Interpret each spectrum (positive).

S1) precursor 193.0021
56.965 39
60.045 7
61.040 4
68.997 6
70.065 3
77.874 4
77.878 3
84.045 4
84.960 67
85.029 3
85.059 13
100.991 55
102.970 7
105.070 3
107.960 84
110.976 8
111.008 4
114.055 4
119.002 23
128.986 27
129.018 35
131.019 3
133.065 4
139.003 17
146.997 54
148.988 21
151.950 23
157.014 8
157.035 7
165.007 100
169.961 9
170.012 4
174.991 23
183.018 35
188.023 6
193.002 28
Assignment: Reads as calcium adduct ion (CaC4H9O6+). Estimated probability 0.97. Elutes at 0.3 min.

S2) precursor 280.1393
70.066 100 C4H8N+
74.099 4
97.980 4
115.087 77
116.071 37 C5H10NO2+
120.081 92 C8H10N+
133.097 22
217.134 16
262.129 12 C11H20NO6+
262.154 10
263.139 14
Assignment: Best ion formula, uncertain: C11H22NO7+. Estimated probability 0.74. Elutes at 0.4 min.

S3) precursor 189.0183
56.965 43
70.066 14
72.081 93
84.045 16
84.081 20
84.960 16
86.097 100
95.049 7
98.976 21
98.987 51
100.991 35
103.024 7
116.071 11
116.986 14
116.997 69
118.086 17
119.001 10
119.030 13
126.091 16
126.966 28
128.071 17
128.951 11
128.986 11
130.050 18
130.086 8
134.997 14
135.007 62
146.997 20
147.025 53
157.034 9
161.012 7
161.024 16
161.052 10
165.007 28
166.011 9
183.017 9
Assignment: Mass differences fit CO to 161.024. By mass alone: 84.045 C4H6NO+. Often a marker: 84.045 (glutamate or glutamine fragment); isomers are possible. Elutes at 0.3 min.

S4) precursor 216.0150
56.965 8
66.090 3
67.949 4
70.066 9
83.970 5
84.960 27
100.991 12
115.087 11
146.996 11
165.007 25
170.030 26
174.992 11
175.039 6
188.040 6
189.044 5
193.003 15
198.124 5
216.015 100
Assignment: Best ion formula, uncertain: C6H8KN3NaO2+. This ion alone may not settle the call. Elutes at 0.2 min.

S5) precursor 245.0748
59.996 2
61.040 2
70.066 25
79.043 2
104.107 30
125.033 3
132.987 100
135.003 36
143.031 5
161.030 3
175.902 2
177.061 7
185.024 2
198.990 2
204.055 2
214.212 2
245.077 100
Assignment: No confident match or formula. Elutes at 0.2 min.

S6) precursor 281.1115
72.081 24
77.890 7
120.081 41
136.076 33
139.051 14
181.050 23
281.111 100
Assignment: By mass alone: 139.051 C6H7N2O2+, 136.076 C8H10NO+, 120.081 C8H10N+, 72.081 C4H10N+. Often a marker: 136.076 (tyrosine immonium), 120.081 (phenylalanine immonium); isomers are possible. Elutes at 0.5 min.

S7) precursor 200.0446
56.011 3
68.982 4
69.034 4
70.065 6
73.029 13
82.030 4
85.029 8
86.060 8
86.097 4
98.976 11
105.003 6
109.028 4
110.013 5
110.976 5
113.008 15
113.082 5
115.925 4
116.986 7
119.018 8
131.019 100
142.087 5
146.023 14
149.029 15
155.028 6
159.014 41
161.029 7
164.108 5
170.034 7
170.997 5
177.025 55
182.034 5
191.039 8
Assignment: Not annotated. Elutes at 0.3 min.

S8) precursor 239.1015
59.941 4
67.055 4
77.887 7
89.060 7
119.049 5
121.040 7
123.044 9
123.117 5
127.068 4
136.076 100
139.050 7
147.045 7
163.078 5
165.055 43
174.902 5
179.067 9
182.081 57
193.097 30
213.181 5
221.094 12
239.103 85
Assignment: Mass differences fit CH2O2 to 193.097. By mass alone: 139.050 C6H7N2O2+, 136.076 C8H10NO+, 123.044 C7H7O2+, 89.060 C4H9O2+. Often a marker: 136.076 (tyrosine immonium); isomers are possible. Elutes at 0.4 min.

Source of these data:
Source: Homo sapiens
Acquired on: Q Exactive
Run details: material: skin swab
Title: Pharm vs Control Skin study
MassIVE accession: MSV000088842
